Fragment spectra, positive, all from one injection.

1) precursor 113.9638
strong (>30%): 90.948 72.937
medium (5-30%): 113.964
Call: Likely iron adduct ion: FeC2H4NO+. RT = 14.3 min

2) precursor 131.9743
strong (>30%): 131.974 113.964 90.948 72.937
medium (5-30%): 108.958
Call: Likely inorganic or metal-containing ion. RT = 14.3 min

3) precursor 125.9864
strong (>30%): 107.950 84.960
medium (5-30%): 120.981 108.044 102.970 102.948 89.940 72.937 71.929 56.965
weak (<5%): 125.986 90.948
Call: Likely inorganic or metal-containing ion. RT = 14.4 min

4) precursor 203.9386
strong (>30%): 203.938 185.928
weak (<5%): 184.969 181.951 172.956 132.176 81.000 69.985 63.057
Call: Likely inorganic or metal-containing ion. RT = 14.4 min

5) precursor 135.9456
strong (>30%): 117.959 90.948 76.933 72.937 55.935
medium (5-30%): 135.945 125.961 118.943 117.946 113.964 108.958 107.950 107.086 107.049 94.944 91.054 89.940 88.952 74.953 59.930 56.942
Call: Likely inorganic or metal-containing ion. RT = 14.4 min

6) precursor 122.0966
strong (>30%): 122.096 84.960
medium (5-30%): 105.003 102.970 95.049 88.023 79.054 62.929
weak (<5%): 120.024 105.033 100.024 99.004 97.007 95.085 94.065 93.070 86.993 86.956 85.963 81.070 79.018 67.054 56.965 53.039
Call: Tentative composition C8H12N+. This spectrum alone may not be enough to confirm it. RT = 14.4 min

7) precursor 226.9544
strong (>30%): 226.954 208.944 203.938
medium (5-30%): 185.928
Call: Likely inorganic or metal-containing ion. RT = 14.5 min

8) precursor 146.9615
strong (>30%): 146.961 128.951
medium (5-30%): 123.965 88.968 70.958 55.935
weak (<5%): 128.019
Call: Likely inorganic or metal-containing ion. RT = 14.5 min

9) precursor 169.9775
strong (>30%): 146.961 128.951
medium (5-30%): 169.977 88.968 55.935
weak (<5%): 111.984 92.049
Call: Likely inorganic or metal-containing ion. RT = 14.5 min

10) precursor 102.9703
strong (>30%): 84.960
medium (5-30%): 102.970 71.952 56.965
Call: Likely inorganic or metal-containing ion. RT = 14.5 min

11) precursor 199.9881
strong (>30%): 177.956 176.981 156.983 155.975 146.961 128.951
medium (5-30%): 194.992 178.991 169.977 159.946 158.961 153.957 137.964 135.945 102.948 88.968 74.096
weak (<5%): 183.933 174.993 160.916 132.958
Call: Likely inorganic or metal-containing ion. RT = 14.6 min

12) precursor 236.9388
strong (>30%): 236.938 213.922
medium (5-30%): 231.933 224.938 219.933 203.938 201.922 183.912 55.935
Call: Likely inorganic or metal-containing ion. RT = 14.6 min

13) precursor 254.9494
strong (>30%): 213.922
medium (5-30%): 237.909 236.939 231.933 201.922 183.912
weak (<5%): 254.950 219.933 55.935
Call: Likely inorganic or metal-containing ion. RT = 14.6 min

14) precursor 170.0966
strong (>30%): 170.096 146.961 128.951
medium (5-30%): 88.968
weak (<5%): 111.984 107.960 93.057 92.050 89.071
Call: Tentative composition C12H12N+. Some main peaks are unassigned, so the spectrum may be mixed. RT = 14.6 min

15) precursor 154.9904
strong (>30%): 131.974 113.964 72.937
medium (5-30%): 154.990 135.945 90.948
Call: Likely inorganic or metal-containing ion. RT = 14.6 min

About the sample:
MS platform: Q Exactive
Sample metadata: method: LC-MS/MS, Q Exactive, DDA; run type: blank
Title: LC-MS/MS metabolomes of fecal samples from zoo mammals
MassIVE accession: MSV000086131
